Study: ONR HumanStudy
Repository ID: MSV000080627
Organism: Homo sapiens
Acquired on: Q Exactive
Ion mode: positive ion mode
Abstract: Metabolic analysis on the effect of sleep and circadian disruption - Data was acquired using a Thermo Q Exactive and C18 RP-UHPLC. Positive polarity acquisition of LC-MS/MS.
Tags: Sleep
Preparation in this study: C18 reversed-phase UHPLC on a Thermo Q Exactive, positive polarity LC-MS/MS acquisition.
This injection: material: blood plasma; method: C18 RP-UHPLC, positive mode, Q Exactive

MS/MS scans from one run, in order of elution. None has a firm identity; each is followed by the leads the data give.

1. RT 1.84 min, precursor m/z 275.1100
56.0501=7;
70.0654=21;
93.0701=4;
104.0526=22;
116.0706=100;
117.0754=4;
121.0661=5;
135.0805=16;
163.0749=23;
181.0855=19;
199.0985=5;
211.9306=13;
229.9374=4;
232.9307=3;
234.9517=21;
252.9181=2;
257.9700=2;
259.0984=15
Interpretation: Fragments with one fitting formula: 116.0706 C5H10NO2+, 70.0654 C4H8N+, 56.0501 C3H6N+. Commonly read as 70.0654 (proline immonium), though other structures fit.

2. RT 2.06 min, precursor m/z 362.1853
57.0707=6 C4H9+;
73.0674=3;
88.8957=3;
109.1177=4;
129.9582=4;
149.0253=20;
362.1865=100 C22H24N3O2+ precursor
Interpretation: Tentative composition C22H24N3O2+. Confidence 0.50.

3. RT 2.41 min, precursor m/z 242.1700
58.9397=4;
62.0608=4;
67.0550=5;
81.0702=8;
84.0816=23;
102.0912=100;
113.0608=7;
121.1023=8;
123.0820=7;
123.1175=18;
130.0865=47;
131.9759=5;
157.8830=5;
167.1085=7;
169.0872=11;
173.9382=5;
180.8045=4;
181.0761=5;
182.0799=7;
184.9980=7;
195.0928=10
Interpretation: Fragments with one fitting formula: 123.1175 C9H15+, 84.0816 C5H10N+, 81.0702 C6H9+. Commonly read as 84.0816 (lysine or pipecolate immonium), though other structures fit.

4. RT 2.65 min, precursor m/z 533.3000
84.0812=7 C5H10N+;
102.0913=100 C5H12NO+;
123.1177=10 C9H15+;
347.0777=7
Interpretation: Tentative composition C32H41N2O5+. Confidence 0.53.
Candidates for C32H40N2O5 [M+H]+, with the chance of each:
O=C1NC(c2ccccc2)COC(=O)C(Cc2ccccc2)CCCC=CCC1CC(=O)N1CCCC1CO (22%)
O=C1NCC(c2ccccc2)OC(=O)C(Cc2ccccc2)CCCC=CCC1CC(=O)N1CCCC1CO (6%)
O=C1NC(Cc2ccccc2)COC(=O)C(Cc2ccccc2)CCC=CCC1CC(=O)N1CCCC1CO (5%)
O=C(CC1CC=CCCC(Cc2ccccc2)C(=O)OCC2CCCN2C1=O)NC(CO)Cc1ccccc1 (4%)
not listed (63%)

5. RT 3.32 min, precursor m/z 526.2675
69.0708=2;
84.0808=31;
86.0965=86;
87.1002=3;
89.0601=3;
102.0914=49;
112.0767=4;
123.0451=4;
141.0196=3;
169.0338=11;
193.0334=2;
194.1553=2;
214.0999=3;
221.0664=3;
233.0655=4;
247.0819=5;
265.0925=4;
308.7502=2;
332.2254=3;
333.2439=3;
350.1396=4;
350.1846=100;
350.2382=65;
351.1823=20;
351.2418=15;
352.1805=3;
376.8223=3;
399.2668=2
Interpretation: Fragments with one fitting formula: 86.0965 C5H12N+, 84.0808 C5H10N+. Commonly read as 86.0965 (leucine or isoleucine immonium), 84.0808 (lysine or pipecolate immonium), though other structures fit.

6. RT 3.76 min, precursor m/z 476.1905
69.0706=16 C5H9+;
81.0708=4;
84.0813=6 C5H10N+;
86.0971=17 C5H12N+;
112.0757=100 C6H10NO+;
113.0796=6;
164.1084=7;
169.0669=19;
187.0779=7;
197.0623=5;
215.0699=61 C13H11O3+;
216.0759=6;
300.1582=94 C18H22NO3+;
301.1348=4;
301.1664=27;
313.3465=4
Interpretation: Ion C24H30NO9+, likely [M+H]+ of C24H29NO9; structure open. Confidence 0.85.

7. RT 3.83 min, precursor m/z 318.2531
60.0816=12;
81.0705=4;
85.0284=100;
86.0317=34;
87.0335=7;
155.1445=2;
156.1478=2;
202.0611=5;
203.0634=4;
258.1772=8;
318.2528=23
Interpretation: Fragments with one fitting formula: 85.0284 C4H5O2+, 60.0816 C3H10N+. Commonly read as 85.0284 (the acylcarnitine marker), though other structures fit.

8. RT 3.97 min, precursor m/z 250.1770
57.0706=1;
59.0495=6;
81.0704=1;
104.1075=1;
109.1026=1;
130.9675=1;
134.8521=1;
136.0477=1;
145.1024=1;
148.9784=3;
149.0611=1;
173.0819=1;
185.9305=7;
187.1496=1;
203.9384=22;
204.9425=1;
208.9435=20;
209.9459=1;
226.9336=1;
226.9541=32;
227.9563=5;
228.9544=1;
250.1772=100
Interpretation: Reads as inorganic or metal-containing ion. Confidence 0.80.

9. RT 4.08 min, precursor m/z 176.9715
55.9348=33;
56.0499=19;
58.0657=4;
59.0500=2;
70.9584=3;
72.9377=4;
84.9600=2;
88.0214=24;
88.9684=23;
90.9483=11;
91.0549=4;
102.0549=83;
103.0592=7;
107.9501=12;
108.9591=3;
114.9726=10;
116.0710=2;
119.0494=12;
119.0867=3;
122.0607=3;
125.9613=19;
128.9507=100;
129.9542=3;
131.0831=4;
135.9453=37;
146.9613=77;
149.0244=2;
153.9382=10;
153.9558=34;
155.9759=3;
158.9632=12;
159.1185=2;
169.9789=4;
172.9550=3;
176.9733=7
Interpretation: Reads as inorganic or metal-containing ion. Confidence 0.80.

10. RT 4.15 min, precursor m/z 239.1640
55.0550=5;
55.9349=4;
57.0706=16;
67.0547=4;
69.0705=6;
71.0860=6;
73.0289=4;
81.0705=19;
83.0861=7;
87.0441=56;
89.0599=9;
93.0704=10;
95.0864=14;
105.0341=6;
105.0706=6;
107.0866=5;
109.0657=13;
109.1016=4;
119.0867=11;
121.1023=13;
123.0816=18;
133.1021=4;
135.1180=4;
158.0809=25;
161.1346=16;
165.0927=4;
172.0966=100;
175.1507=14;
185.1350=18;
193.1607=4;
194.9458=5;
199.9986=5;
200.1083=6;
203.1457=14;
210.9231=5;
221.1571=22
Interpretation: The ion is C14H23O3+. This scan alone may not settle the call.

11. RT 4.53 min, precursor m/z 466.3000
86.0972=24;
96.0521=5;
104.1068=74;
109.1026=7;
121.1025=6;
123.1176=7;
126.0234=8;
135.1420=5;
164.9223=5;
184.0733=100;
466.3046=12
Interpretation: Fragments with one fitting formula: 123.1176 C9H15+, 104.1068 C5H14NO+, 86.0972 C5H12N+. Commonly read as 104.1068 (choline), though other structures fit.

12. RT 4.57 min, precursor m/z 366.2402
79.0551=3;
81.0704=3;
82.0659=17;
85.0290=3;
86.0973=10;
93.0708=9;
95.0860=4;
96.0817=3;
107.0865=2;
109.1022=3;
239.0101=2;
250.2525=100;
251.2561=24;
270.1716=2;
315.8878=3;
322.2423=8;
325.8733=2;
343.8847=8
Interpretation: Ion C17H37NO5P+, likely [M+H]+ of C17H36NO5P; structure open.

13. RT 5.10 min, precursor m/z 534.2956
86.0964=20 C5H12N+;
104.1069=100 C5H14NO+;
105.1102=6;
184.0733=12;
475.2219=12 C21H41KO7P+ (C3H9N lost);
476.2248=4;
534.2936=6 C24H50KNO7P+ precursor
Interpretation: Likely the lipid LPC 16:0 (C24H50NO7P, [M+K]+). Confidence 0.83.

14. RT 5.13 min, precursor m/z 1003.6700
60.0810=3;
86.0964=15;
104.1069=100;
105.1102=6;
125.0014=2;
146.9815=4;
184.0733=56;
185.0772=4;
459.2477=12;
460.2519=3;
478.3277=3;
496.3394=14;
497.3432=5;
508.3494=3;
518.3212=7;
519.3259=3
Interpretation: Fragments with one fitting formula: 104.1069 C5H14NO+, 86.0964 C5H12N+. Commonly read as 104.1069 (choline), though other structures fit.

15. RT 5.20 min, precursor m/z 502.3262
71.0857=5 C5H11+;
85.1020=3;
86.0964=27 C5H12N+;
89.0596=8;
95.0864=3;
104.1069=100 C5H14NO+;
105.1115=4;
121.0649=6 C8H9O+;
133.0859=7;
146.9818=5 C2H5NaO4P+;
165.0912=4;
184.0734=6;
291.2358=2;
359.2079=4;
443.2530=36 C21H41NaO6P+ (C3H9N lost);
444.2565=11;
445.2686=31 C21H43NaO6P+ (C3H7N lost);
459.2568=3
Interpretation: Ion C24H50NNaO6P+, likely [M+Na]+ of C24H50NO6P; structure open. Class: Glycerophospholipids. Confidence 0.95.

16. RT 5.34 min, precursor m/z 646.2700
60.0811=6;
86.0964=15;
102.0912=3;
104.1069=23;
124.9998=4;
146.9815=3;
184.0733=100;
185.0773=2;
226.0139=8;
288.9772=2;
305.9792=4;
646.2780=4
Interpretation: Fragments with one fitting formula: 104.1069 C5H14NO+, 86.0964 C5H12N+, 60.0811 C3H10N+. Commonly read as 104.1069 (choline), though other structures fit.
